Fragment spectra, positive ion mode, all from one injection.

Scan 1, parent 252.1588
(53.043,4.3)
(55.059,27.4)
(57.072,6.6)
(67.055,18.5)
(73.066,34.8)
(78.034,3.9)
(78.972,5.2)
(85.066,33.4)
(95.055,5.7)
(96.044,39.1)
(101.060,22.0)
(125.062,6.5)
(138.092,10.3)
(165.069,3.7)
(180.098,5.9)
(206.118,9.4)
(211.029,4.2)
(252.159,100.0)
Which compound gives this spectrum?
Neutral losses: C2H6O to 206.118. Low-mass fragments fit 85.066 C5H9O+, 78.034 C5H4N+, 67.055 C5H7+. Retention 8.1 min.

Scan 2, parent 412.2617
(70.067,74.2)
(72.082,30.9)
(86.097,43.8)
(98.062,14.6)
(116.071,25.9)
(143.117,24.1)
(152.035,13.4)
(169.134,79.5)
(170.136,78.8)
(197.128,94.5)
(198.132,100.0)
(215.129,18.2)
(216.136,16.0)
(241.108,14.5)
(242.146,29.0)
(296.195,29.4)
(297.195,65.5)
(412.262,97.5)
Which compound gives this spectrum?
C20H35N4O5+; most likely C20H34N4O5 as [M+H]+. No structure assigned. Likely class: Polypeptides. What was isolated is the M+1 isotope of that ion. Confidence 0.90. Retention 8.1 min.

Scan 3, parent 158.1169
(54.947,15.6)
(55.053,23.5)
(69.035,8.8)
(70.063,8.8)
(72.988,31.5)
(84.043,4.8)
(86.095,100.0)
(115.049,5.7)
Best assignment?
Ion formula C8H16NO2+; adduct and structure open. Some main peaks are unassigned, so the spectrum may be mixed. Retention 8.1 min.

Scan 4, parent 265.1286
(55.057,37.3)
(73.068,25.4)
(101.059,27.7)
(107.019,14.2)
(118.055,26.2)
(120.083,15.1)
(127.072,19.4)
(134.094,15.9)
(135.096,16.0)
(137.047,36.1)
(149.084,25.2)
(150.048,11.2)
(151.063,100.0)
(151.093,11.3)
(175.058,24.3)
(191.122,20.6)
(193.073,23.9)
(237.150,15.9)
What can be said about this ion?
No confident match or formula. Retention 8.1 min.

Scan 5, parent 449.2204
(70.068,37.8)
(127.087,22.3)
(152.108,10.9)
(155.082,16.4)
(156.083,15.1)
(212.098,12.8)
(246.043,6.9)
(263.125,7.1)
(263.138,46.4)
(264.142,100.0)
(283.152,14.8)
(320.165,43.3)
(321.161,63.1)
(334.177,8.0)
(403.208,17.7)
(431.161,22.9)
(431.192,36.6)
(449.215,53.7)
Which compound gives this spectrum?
C21H30N5O6+; most likely C21H29N5O6 as [M+H]+. No structure assigned. Likely class: Polypeptides. What was isolated is the M+1 isotope of that ion. Confidence 0.86. Retention 8.1 min.

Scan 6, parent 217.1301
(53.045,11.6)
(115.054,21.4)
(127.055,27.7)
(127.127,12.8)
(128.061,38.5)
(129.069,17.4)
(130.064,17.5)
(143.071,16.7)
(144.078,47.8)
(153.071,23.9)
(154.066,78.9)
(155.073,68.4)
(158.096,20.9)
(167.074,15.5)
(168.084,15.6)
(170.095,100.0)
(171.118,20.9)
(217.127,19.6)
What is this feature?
Best ion formula, uncertain: C8H17N4O3+. May be an in-source fragment. Some main peaks are unassigned, so the spectrum may be mixed. Retention 8.1 min.

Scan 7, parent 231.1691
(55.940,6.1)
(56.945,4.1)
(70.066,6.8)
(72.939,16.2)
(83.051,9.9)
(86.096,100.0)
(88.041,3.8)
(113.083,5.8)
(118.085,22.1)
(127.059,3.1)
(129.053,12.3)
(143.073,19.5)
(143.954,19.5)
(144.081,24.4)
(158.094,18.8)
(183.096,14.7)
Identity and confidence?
C11H23N2O3+; most likely C11H22N2O3 as [M+H]+. No structure assigned. Retention 8.1 min.

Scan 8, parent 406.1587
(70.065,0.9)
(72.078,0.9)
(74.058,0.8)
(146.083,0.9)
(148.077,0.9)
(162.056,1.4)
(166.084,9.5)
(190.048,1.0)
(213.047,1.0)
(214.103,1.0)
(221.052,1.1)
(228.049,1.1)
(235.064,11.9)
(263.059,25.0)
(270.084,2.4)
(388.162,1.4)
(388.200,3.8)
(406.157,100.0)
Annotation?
Best ion formula, uncertain: C17H25N3NaO7+. This ion alone may not settle the call. Retention 8.1 min.

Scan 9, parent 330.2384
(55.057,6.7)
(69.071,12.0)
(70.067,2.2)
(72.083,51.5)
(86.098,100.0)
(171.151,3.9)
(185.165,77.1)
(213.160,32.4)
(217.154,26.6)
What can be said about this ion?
[M+H]+ of C16H31N3O4; a weak lead is Val-Val-Ile, CCC(C)C(NC(=O)C(NC(=O)C(N)C(C)C)C(C)C)C(=O)O or something close to it. Confidence 0.52. Retention 8.1 min.
Peak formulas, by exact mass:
- 217.154 C10H21N2O3+
- 213.160 C11H21N2O2+
- 185.165 C10H21N2O+
- 86.098 C5H12N+
- 69.071 C5H9+
Possible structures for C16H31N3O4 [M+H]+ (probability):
- Val-Val-Ile, CCC(C)C(NC(=O)C(NC(=O)C(N)C(C)C)C(C)C)C(=O)O, p=10%
- Val-Ile-Val, CCC(C)C(NC(=O)C(N)C(C)C)C(=O)NC(C(=O)O)C(C)C, p=10%
- other, p=80%

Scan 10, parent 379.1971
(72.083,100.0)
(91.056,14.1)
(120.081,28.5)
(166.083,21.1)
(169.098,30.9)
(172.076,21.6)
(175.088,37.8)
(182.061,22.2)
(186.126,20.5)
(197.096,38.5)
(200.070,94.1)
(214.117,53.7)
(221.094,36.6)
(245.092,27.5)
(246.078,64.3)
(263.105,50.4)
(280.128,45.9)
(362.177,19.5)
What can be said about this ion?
Ion formula C18H27N4O5+; adduct and structure open. Likely class: Polypeptides. Confidence 1.00. Retention 8.1 min.
Peak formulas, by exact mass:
- 280.128 C13H18N3O4+ (C5H9NO lost)
- 245.092 C13H13N2O3+
- 221.094 C11H13N2O3+
- 214.117 C9H16N3O3+
- 200.070 C12H10NO2+
- 197.096 C14H13O+
- 182.061 C12H8NO+
- 175.088 C10H11N2O+
- 172.076 C11H10NO+
- 169.098 C8H13N2O2+
- 166.083 C4H12N3O4+
- 120.081 C8H10N+

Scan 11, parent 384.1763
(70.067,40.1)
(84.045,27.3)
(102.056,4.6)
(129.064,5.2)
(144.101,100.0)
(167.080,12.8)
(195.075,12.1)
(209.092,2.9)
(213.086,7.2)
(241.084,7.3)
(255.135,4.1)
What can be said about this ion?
Best ion formula, uncertain: C17H26N3O7+. Confidence 0.79. Retention 8.1 min.
Peak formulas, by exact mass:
- 255.135 C12H19N2O4+
- 213.086 C9H13N2O4+
- 144.101 C7H14NO2+
- 102.056 C4H8NO2+
- 84.045 C4H6NO+

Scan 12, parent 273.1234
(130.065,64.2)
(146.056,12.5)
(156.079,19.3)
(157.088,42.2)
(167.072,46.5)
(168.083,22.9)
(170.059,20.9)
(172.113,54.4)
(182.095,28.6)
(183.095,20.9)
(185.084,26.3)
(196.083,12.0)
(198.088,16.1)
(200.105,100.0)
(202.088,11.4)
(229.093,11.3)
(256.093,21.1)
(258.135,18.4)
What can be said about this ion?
C15H17N2O3+; most likely C15H16N2O3 as [M+H]+. No structure assigned. Confidence 0.80. Retention 8.2 min.
Peak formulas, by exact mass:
- 182.095 C13H12N+ (C2H5NO3 lost)
- 172.113 C12H14N+
- 130.065 C9H8N+

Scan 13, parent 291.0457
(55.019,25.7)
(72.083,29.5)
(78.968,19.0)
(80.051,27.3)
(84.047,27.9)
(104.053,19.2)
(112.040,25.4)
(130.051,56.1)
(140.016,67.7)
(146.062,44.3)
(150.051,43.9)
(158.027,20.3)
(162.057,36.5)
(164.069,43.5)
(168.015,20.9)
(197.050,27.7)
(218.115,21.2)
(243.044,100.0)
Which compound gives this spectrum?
Neutral losses: CH4S to 243.044. Low-mass fragments fit 112.040 C5H6NO2+. Retention 8.2 min.

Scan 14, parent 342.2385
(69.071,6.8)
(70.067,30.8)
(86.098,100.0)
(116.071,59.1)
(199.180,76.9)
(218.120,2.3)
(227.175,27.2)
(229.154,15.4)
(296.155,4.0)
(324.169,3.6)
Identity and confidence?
[M+H]+ of C17H31N3O4; a weak lead is Ile-Ile-Pro, CCC(C)C(N)C(=O)NC(C(=O)N1CCCC1C(=O)O)C(C)CC or something close to it. Likely class: Carboxylic acids and derivatives. Confidence 0.53. Retention 8.2 min.
Peak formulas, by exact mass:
- 229.154 C11H21N2O3+
- 227.175 C12H23N2O2+
- 199.180 C11H23N2O+
- 116.071 C5H10NO2+
- 86.098 C5H12N+
- 69.071 C5H9+
Possible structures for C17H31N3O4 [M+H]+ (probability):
- Ile-Ile-Pro, CCC(C)C(N)C(=O)NC(C(=O)N1CCCC1C(=O)O)C(C)CC, p=13%
- Ile-Leu-Pro, CCC(C)C(N)C(=O)NC(CC(C)C)C(=O)N1CCCC1C(=O)O, p=8%
- Leu-Ile-Pro, CCC(C)C(NC(=O)C(N)CC(C)C)C(=O)N1CCCC1C(=O)O, p=5%
- Leu-Leu-Pro, CC(C)CC(N)C(=O)NC(CC(C)C)C(=O)N1CCCC1C(=O)O, p=5%
- other, p=69%

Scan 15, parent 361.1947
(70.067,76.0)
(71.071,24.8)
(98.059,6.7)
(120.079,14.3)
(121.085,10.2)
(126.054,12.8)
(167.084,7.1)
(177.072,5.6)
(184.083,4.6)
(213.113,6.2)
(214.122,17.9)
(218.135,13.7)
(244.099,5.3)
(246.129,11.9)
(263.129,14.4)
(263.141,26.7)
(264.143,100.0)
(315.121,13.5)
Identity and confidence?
Ion formula C19H26N3O4+; adduct and structure open. What was isolated is the M+1 isotope of that ion. Retention 8.2 min.

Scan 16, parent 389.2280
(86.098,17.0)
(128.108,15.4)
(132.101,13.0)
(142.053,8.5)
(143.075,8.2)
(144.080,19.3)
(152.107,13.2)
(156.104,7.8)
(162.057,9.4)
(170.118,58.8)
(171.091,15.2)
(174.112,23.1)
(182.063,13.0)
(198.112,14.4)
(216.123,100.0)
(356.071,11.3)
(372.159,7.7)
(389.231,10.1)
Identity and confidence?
Candidate ion formulas, none certain: C18H33N2O7+, score 0.25. Retention 8.2 min.

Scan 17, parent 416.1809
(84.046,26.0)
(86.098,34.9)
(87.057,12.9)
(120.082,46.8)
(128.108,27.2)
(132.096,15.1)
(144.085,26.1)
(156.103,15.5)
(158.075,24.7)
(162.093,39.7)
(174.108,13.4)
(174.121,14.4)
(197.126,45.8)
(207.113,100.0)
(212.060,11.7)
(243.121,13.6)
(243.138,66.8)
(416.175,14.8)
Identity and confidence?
Low-mass fragments fit 156.103 C8H14NO2+, 128.108 C7H14NO+, 86.098 C5H12N+. Possible markers: 86.098 (leucine or isoleucine immonium). Retention 8.2 min.

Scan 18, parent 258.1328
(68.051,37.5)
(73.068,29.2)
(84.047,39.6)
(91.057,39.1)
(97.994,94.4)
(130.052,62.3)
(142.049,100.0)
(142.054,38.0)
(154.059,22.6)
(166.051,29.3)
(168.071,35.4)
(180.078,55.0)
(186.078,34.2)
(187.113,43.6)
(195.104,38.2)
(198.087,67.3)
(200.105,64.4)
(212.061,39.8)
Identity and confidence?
Low-mass fragments fit 68.051 C4H6N+. Retention 8.2 min.

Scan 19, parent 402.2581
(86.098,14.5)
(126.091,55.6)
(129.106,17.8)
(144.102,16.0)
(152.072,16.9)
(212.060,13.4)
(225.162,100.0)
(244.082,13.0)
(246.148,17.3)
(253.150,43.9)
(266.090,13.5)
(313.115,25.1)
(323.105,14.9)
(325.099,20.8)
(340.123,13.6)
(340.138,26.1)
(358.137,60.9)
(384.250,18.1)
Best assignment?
Neutral losses: H2O to 384.250. Low-mass fragments fit 152.072 C8H10NO2+. Retention 8.2 min.

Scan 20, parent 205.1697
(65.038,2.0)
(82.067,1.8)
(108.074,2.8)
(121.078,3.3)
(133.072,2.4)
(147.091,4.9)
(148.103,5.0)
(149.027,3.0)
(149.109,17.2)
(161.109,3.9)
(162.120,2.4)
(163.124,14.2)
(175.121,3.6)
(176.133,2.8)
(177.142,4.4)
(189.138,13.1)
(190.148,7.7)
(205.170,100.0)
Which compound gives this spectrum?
Best ion formula, uncertain: C13H21N2+. The call may need more than this one scan. Retention 8.3 min.

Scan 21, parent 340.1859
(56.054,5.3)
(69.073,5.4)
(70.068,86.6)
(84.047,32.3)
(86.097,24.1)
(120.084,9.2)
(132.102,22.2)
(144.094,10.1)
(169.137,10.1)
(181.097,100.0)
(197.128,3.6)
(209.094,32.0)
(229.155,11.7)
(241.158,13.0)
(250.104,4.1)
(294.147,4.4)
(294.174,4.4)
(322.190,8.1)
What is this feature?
[M+H]+ of C16H25N3O5; a weak lead is CCC(C)C(NC(=O)C1CCC(=O)N1)C(=O)N1CCCC1C(=O)O or something close to it. Confidence 0.50. Retention 8.3 min.
Peak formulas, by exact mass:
- 229.155 C11H21N2O3+
- 181.097 C9H13N2O2+
- 132.102 C6H14NO2+
- 86.097 C5H12N+
Possible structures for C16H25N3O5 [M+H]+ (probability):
- CCC(C)C(NC(=O)C1CCC(=O)N1)C(=O)N1CCCC1C(=O)O, p=6%
- CC(C)CC(NC(=O)C1CCCN1C(=O)C1CCC(=O)N1)C(=O)O (in silico), p=3%
- CCC(C)C(NC(=O)C1CCCN1C(=O)C1CCC(=O)N1)C(=O)O (in silico), p=3%
- other, p=88%

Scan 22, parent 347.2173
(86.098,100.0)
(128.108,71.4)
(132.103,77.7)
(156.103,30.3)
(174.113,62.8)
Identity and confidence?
Ion formula C16H31N2O6+; adduct and structure open. Confidence 1.00. Retention 8.3 min.
Peak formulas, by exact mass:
- 174.113 C8H16NO3+
- 156.103 C8H14NO2+
- 132.103 C6H14NO2+
- 128.108 C7H14NO+

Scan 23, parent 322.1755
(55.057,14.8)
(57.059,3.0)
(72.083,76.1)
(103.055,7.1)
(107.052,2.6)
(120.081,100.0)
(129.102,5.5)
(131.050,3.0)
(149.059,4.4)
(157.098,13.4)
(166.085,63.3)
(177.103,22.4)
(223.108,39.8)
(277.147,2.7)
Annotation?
Likely Val-Gly-Phe, CC(C)C(N)C(=O)NCC(=O)NC(Cc1ccccc1)C(=O)O or a close isomer (C16H23N3O4, [M+H]+). Likely class: Polypeptides. Confidence 0.71. Retention 8.3 min.
Peak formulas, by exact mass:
- 223.108 C11H15N2O3+ (C5H9NO lost)
- 177.103 C10H13N2O+
- 157.098 C7H13N2O2+
- 129.102 C6H13N2O+
- 120.081 C8H10N+
- 103.055 C8H7+
Possible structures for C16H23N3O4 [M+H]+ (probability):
- Val-Gly-Phe, CC(C)C(N)C(=O)NCC(=O)NC(Cc1ccccc1)C(=O)O, p=71%
- other, p=29%

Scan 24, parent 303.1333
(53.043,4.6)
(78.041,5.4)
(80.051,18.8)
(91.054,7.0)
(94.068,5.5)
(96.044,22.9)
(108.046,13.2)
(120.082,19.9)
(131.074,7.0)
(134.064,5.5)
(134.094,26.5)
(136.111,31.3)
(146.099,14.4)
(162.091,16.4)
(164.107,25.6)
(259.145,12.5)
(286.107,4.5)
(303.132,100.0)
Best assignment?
Neutral losses: NH3 to 286.107, CO2 to 259.145. Low-mass fragments fit 91.054 C7H7+, 80.051 C5H6N+. Possible markers: 91.054 (benzyl or tropylium). Retention 8.3 min.

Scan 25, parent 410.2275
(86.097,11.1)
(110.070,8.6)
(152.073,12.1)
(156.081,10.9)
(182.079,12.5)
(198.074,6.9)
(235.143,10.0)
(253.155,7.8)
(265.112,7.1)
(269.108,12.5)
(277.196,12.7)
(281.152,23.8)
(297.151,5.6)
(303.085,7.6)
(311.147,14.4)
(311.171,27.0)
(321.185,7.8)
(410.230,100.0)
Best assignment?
Low-mass fragments fit 156.081 C11H10N+, 86.097 C5H12N+. Possible markers: 86.097 (leucine or isoleucine immonium). Retention 8.3 min.

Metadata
Source given for the study: vinegar
MS platform: Agilent 5977B,  TripleTOF5600
Material: commercial vinegar
Dataset: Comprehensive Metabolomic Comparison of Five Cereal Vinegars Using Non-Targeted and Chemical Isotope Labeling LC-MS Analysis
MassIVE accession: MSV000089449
